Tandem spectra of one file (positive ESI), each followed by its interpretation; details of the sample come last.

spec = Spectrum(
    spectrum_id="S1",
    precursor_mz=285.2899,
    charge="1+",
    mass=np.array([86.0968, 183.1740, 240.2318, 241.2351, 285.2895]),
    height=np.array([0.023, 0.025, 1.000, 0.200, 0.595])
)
Likely N-[3-(Dimethylamino)propyl]dodecanamide, CCCCCCCCCCCC(=O)NCCCN(C)C or a close isomer (C17H36N2O, [M+H]+). Class: Fatty Acyls. (p = 0.90). It comes off at 4.5 min.
Peak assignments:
  285.2895 C17H37N2O+ (precursor)
  240.2318 C15H30NO+
Structure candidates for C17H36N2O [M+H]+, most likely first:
  N-[3-(Dimethylamino)propyl]dodecanamide, CCCCCCCCCCCC(=O)NCCCN(C)C (90%)
  other (10%)

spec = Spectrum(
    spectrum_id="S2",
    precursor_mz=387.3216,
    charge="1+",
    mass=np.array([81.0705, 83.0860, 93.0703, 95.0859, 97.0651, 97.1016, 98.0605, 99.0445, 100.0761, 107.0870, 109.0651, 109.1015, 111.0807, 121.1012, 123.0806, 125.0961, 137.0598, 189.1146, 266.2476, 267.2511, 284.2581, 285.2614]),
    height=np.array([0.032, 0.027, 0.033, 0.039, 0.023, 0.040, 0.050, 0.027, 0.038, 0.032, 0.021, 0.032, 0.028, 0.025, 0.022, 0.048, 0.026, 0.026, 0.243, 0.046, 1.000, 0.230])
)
Likely formula C21H42N2O4 ([M+H]+, ion C21H43N2O4+). (p = 0.80). It comes off at 4.4 min.
Peak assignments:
  284.2581 C17H34NO2+
  266.2476 C17H32NO+
  125.0961 C8H13O+
  98.0605 C5H8NO+
Structure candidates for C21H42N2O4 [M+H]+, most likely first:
  CCCCCCCCCCCC(O)CC(=O)NCCC[N+](C)(C)CC(=O)[O-] (in silico) (7%)
  C[N+](C)(CCCNC(=O)CCCCCCCCCCCCCO)CC(=O)[O-] (in silico) (3%)
  other (90%)

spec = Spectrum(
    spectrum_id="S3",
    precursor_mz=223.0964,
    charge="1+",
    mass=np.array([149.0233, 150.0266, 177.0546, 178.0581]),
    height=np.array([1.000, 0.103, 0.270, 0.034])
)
[M+H]+ of C12H14O4, probably Diethyl phthalate, CCOC(=O)c1ccccc1C(=O)OCC. (p = 0.86). It comes off at 4.4 min.
Peak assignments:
  177.0546 C10H9O3+
  149.0233 C8H5O3+
Structure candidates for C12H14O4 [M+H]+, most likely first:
  Diethyl phthalate, CCOC(=O)c1ccccc1C(=O)OCC (86%)
  other (14%)

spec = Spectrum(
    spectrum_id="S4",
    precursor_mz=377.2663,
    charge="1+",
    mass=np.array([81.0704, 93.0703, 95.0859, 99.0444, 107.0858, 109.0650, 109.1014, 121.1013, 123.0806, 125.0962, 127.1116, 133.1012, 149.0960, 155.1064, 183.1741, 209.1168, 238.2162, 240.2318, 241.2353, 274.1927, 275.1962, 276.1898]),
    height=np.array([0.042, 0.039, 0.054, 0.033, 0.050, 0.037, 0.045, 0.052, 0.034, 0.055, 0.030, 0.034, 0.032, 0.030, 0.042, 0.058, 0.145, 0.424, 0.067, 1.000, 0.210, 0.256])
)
Likely formula C23H36O4 ([M+H]+, ion C23H37O4+). It comes off at 4.4 min.

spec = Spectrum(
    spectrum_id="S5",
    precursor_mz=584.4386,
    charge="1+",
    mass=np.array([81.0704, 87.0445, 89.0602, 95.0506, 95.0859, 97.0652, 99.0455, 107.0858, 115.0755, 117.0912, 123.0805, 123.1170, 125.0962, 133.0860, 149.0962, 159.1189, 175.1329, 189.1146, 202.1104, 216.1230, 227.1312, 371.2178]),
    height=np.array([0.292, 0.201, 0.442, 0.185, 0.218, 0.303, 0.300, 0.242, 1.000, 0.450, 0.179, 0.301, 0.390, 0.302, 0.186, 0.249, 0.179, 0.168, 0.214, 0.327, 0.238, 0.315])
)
Fragments with one fitting formula: 149.0962 C10H13O+, 125.0962 C8H13O+, 123.1170 C9H15+, 123.0805 C8H11O+, 117.0912 C6H13O2+, 115.0755 C6H11O2+, 107.0858 C8H11+, 97.0652 C6H9O+, 95.0859 C7H11+, 89.0602 C4H9O2+, 87.0445 C4H7O2+, 81.0704 C6H9+. Possible markers: 89.0602 (polyethylene glycol unit). No formula scored well. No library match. It comes off at 4.4 min.

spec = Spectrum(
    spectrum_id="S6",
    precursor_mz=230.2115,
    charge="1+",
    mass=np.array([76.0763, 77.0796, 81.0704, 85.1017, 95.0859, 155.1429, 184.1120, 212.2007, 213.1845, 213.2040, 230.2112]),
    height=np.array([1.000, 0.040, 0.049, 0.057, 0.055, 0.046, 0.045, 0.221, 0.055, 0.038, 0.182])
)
Tentatively N-(2-hydroxypropyl)decanamide, CCCCCCCCCC(=O)NCC(C)O (C13H27NO2, [M+H]+). Class: Fatty Acyls. (p = 0.52). It comes off at 4.4 min.
Peak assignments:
  230.2112 C13H28NO2+ (precursor)
  213.1845 C13H25O2+
  212.2007 C13H26NO+
  155.1429 C10H19O+
  95.0859 C7H11+
  85.1017 C6H13+
  81.0704 C6H9+
  76.0763 C3H10NO+
Structure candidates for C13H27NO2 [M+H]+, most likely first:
  N-(2-hydroxypropyl)decanamide, CCCCCCCCCC(=O)NCC(C)O (52%)
  other (48%)

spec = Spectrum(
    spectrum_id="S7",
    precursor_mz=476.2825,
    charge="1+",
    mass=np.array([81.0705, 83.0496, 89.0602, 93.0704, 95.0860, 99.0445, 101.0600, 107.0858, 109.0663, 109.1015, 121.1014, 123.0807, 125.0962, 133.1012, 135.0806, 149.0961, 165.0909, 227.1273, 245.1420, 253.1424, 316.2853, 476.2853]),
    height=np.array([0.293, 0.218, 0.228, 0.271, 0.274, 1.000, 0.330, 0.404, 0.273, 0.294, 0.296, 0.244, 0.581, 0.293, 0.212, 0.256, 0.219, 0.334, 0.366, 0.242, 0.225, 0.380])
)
Fragments with one fitting formula: 149.0961 C10H13O+, 135.0806 C9H11O+, 125.0962 C8H13O+, 123.0807 C8H11O+, 121.1014 C9H13+, 109.1015 C8H13+, 107.0858 C8H11+, 101.0600 C5H9O2+, 99.0445 C5H7O2+, 95.0860 C7H11+, 93.0704 C7H9+, 89.0602 C4H9O2+, 83.0496 C5H7O+, 81.0705 C6H9+. Possible markers: 89.0602 (polyethylene glycol unit). No formula scored well. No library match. It comes off at 4.5 min.

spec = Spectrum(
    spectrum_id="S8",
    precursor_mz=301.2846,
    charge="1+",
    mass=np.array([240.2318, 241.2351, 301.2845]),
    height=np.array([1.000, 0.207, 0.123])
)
Likely lauramidopropyl dimethylamine oxide, CCCCCCCCCCCC(=O)NCCC[N+](C)(C)[O-] or a close isomer (C17H36N2O2, [M+H]+). Class: Fatty Acyls. (p = 0.76). It comes off at 4.5 min.
Peak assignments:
  301.2845 C17H37N2O2+ (precursor)
  240.2318 C15H30NO+
Structure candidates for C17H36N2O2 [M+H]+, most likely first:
  lauramidopropyl dimethylamine oxide, CCCCCCCCCCCC(=O)NCCC[N+](C)(C)[O-] (76%)
  other (24%)

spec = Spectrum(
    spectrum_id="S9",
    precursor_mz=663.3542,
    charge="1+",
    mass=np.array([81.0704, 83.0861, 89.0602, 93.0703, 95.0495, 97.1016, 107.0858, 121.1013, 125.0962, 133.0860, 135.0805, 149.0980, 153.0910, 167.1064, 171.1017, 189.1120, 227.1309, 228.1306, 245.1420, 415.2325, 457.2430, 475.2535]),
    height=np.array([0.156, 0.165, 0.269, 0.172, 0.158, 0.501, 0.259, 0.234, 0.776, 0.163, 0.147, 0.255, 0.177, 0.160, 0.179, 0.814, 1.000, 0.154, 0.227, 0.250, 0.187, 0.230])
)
Ion formula probably C32H55O14+. This scan alone may not settle the call. (p = 0.60). It comes off at 4.5 min.
Peak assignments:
  475.2535 C23H39O10+
  457.2430 C23H37O9+
  415.2325 C21H35O8+
  189.1120 C9H17O4+
  171.1017 C9H15O3+
  167.1064 C10H15O2+
  153.0910 C9H13O2+
  135.0805 C9H11O+
  125.0962 C8H13O+
  121.1013 C9H13+
  107.0858 C8H11+
  97.1016 C7H13+
  95.0495 C6H7O+
  93.0703 C7H9+
  89.0602 C4H9O2+
  83.0861 C6H11+
  81.0704 C6H9+

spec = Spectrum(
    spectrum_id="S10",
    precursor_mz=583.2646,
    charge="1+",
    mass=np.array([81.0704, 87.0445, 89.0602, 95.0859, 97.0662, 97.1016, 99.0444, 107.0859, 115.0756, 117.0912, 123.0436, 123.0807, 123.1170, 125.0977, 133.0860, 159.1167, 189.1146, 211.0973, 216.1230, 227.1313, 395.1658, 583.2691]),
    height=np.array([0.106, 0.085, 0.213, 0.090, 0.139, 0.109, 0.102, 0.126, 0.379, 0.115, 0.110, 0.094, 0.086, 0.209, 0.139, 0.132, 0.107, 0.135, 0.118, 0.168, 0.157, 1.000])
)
Fragments with one fitting formula: 159.1167 C12H15+, 123.1170 C9H15+, 123.0807 C8H11O+, 117.0912 C6H13O2+, 115.0756 C6H11O2+, 107.0859 C8H11+, 99.0444 C5H7O2+, 97.1016 C7H13+, 95.0859 C7H11+, 89.0602 C4H9O2+, 87.0445 C4H7O2+, 81.0704 C6H9+. Possible markers: 89.0602 (polyethylene glycol unit). No formula scored well. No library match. It comes off at 4.4 min.

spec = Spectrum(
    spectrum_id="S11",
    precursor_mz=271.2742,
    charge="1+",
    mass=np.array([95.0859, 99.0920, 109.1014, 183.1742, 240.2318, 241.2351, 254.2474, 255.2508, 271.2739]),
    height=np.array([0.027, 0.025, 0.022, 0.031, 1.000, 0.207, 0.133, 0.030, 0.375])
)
Tentatively N-[3-(methylamino)propyl]dodecanamide, CCCCCCCCCCCC(=O)NCCCNC or a related isomer (C16H34N2O, [M+H]+). (p = 0.65). It comes off at 4.4 min.
Peak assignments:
  271.2739 C16H35N2O+ (precursor)
  254.2474 C16H32NO+
  240.2318 C15H30NO+
Structure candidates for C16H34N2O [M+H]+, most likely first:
  N-[3-(methylamino)propyl]dodecanamide, CCCCCCCCCCCC(=O)NCCCNC (65%)
  other (35%)

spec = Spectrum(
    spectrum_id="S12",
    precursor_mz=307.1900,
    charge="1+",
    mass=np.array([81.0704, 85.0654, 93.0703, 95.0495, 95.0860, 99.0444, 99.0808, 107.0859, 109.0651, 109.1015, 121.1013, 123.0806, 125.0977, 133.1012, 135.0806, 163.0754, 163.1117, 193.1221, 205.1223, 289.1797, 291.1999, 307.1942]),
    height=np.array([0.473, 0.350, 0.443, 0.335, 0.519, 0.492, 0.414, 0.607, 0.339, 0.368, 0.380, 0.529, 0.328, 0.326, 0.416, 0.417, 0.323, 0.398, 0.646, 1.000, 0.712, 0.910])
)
Neutral losses: H2O to 289.1797. Fragments with one fitting formula: 135.0806 C9H11O+, 123.0806 C8H11O+, 121.1013 C9H13+, 109.1015 C8H13+, 109.0651 C7H9O+, 107.0859 C8H11+, 99.0808 C6H11O+, 99.0444 C5H7O2+, 95.0860 C7H11+, 95.0495 C6H7O+, 93.0703 C7H9+, 85.0654 C5H9O+, 81.0704 C6H9+. No formula scored well. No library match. It comes off at 4.5 min.

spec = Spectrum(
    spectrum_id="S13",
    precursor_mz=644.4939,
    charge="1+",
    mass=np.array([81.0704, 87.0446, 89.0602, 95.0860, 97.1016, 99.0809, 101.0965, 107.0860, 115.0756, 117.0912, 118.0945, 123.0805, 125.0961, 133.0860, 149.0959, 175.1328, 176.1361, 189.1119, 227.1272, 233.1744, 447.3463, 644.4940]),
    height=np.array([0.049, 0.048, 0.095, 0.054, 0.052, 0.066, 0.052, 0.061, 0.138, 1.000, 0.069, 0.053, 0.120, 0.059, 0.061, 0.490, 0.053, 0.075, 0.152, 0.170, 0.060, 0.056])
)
Fragments with one fitting formula: 125.0961 C8H13O+, 123.0805 C8H11O+, 117.0912 C6H13O2+, 115.0756 C6H11O2+, 107.0860 C8H11+, 101.0965 C6H13O+, 99.0809 C6H11O+, 97.1016 C7H13+, 95.0860 C7H11+, 89.0602 C4H9O2+. No formula scored well. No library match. It comes off at 4.5 min.

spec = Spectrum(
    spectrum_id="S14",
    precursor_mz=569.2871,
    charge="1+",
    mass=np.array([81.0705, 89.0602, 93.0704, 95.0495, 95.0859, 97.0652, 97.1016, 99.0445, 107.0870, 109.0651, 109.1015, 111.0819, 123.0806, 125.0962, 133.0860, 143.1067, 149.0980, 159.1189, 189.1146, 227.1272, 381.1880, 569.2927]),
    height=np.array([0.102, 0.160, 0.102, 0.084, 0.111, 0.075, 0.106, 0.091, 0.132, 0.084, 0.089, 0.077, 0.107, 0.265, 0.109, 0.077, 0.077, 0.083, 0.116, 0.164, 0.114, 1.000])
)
Fragments with one fitting formula: 143.1067 C8H15O2+, 125.0962 C8H13O+, 123.0806 C8H11O+, 109.1015 C8H13+, 109.0651 C7H9O+, 99.0445 C5H7O2+, 97.1016 C7H13+, 97.0652 C6H9O+, 95.0859 C7H11+, 95.0495 C6H7O+, 93.0704 C7H9+, 89.0602 C4H9O2+, 81.0705 C6H9+. Possible markers: 89.0602 (polyethylene glycol unit). No formula scored well. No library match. It comes off at 4.5 min.

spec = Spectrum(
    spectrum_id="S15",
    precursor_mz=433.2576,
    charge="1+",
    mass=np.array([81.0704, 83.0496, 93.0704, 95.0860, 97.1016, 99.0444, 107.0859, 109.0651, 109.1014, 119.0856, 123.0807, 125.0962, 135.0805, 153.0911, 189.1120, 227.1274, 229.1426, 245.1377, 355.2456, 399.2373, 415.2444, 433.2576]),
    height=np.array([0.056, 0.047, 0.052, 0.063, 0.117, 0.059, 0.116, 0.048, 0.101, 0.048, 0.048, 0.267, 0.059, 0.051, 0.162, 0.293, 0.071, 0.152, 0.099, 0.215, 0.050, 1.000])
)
Fragments with one fitting formula: 135.0805 C9H11O+, 125.0962 C8H13O+, 123.0807 C8H11O+, 119.0856 C9H11+, 109.1014 C8H13+, 109.0651 C7H9O+, 107.0859 C8H11+, 99.0444 C5H7O2+, 97.1016 C7H13+, 95.0860 C7H11+, 93.0704 C7H9+, 83.0496 C5H7O+, 81.0704 C6H9+. No formula scored well. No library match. It comes off at 4.5 min.

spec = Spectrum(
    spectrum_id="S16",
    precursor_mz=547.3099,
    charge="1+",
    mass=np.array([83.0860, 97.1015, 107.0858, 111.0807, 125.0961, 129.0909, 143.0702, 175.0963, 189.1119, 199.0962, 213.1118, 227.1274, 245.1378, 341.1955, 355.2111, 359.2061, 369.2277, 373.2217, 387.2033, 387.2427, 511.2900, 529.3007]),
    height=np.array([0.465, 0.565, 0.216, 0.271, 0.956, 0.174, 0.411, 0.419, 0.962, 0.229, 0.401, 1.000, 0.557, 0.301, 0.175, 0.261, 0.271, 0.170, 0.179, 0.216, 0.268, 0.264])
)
Ion formula probably C27H47O11+. It comes off at 4.5 min.
Peak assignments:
  529.3007 C27H45O10+
  511.2900 C27H43O9+
  387.2033 C19H31O8+
  373.2217 C19H33O7+
  369.2277 C20H33O6+
  359.2061 C18H31O7+
  355.2111 C19H31O6+
  341.1955 C18H29O6+
  245.1378 C12H21O5+
  227.1274 C12H19O4+
  213.1118 C11H17O4+
  199.0962 C10H15O4+
  189.1119 C9H17O4+
  175.0963 C8H15O4+
  143.0702 C7H11O3+
  129.0909 C7H13O2+
  125.0961 C8H13O+
  111.0807 C7H11O+
  107.0858 C8H11+
  97.1015 C7H13+
  83.0860 C6H11+

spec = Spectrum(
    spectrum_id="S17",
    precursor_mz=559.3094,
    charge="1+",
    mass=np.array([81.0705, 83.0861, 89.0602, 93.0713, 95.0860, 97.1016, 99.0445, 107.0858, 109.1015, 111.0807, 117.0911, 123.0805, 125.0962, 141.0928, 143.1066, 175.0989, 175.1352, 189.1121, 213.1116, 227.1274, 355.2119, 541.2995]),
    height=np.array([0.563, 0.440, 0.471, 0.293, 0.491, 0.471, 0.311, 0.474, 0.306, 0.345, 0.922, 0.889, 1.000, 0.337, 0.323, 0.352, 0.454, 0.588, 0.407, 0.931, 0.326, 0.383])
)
Neutral losses: H2O to 541.2995. Fragments with one fitting formula: 125.0962 C8H13O+, 123.0805 C8H11O+, 117.0911 C6H13O2+, 111.0807 C7H11O+, 109.1015 C8H13+, 107.0858 C8H11+, 99.0445 C5H7O2+, 97.1016 C7H13+, 95.0860 C7H11+, 89.0602 C4H9O2+, 83.0861 C6H11+, 81.0705 C6H9+. Possible markers: 89.0602 (polyethylene glycol unit). No formula scored well. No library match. It comes off at 4.5 min.

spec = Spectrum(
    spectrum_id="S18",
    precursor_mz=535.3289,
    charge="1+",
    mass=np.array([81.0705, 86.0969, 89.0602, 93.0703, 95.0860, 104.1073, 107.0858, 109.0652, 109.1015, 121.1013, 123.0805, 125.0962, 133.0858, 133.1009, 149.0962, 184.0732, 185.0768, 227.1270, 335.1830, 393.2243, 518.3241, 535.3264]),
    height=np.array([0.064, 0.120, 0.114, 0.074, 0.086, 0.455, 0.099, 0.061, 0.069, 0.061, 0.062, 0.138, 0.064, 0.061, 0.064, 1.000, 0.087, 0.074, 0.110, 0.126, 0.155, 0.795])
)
Fragments with one fitting formula: 149.0962 C10H13O+, 125.0962 C8H13O+, 123.0805 C8H11O+, 121.1013 C9H13+, 109.1015 C8H13+, 109.0652 C7H9O+, 107.0858 C8H11+, 104.1073 C5H14NO+, 95.0860 C7H11+, 93.0703 C7H9+, 89.0602 C4H9O2+, 86.0969 C5H12N+, 81.0705 C6H9+. Possible markers: 104.1073 (choline). No formula scored well. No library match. It comes off at 4.5 min.

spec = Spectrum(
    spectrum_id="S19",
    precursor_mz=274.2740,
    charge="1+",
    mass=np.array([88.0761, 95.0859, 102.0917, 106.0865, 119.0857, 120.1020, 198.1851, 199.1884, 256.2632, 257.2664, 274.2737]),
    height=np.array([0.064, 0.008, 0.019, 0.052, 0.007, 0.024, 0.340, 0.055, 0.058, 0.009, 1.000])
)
Composition C16H36NO2+; not identified further. It comes off at 4.5 min.

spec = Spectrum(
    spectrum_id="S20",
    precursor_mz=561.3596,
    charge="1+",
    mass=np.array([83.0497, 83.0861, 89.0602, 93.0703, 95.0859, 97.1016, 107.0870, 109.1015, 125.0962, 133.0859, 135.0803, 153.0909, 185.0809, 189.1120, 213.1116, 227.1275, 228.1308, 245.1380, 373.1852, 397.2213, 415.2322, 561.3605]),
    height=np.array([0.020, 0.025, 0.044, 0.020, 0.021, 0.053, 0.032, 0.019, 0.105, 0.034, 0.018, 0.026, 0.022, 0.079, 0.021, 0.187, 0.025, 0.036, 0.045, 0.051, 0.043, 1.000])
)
Ion formula probably C27H54NaO10+. Another ion of the same compound would help confirm this. (p = 0.62). It comes off at 4.5 min.
Peak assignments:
  561.3605 C27H54NaO10+ (precursor)
  415.2322 C19H36NaO8+
  373.1852 C16H30NaO8+
  245.1380 C12H21O5+
  227.1275 C12H19O4+
  213.1116 C11H17O4+
  189.1120 C9H17O4+
  185.0809 C9H13O4+
  153.0909 C9H13O2+
  135.0803 C9H11O+
  125.0962 C8H13O+
  109.1015 C8H13+
  97.1016 C7H13+
  95.0859 C7H11+
  93.0703 C7H9+
  89.0602 C4H9O2+
  83.0861 C6H11+
  83.0497 C5H7O+

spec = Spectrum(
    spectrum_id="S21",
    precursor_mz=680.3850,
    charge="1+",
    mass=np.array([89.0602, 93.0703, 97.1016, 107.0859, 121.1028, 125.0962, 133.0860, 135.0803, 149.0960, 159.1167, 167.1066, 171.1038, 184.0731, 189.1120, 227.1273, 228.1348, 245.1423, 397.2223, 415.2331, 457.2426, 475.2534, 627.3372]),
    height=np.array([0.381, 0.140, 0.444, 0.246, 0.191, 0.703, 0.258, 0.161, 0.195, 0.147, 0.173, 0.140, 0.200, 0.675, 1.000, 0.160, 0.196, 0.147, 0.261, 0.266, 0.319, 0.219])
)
Ion formula probably C32H58NO14+. It comes off at 4.5 min.
Peak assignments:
  627.3372 C32H51O12+
  475.2534 C23H39O10+
  457.2426 C23H37O9+
  415.2331 C21H35O8+
  397.2223 C21H33O7+
  245.1423 C15H19NO2+•
  227.1273 C12H19O4+
  189.1120 C9H17O4+
  184.0731 C9H12O4+•
  171.1038 C12H13N+•
  167.1066 C10H15O2+
  159.1167 C12H15+
  149.0960 C10H13O+
  135.0803 C9H11O+
  125.0962 C8H13O+
  107.0859 C8H11+
  97.1016 C7H13+
  93.0703 C7H9+
  89.0602 C4H9O2+

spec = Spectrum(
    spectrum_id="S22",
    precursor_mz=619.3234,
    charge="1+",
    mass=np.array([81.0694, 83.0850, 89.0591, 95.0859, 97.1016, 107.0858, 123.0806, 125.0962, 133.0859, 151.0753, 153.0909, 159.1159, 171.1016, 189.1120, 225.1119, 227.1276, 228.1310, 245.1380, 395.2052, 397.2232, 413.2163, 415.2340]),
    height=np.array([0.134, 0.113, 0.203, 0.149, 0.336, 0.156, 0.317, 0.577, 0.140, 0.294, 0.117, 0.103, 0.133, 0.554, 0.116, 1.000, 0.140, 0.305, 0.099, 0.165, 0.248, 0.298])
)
Fragments with one fitting formula: 125.0962 C8H13O+, 123.0806 C8H11O+, 107.0858 C8H11+, 97.1016 C7H13+, 95.0859 C7H11+, 89.0591 C4H9O2+, 83.0850 C6H11+, 81.0694 C6H9+. Possible markers: 89.0591 (polyethylene glycol unit). Formula candidates: C37H47O8+, score 0.09; C35H48NaO8+, score 0.09. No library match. It comes off at 4.4 min.

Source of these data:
Source given for the study: drinking fountain
MS platform: Q Exactive
Preparation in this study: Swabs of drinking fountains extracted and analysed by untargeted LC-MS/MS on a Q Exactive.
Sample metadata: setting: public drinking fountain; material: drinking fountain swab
Dataset: Wide MS Course Human Habitat Group 5
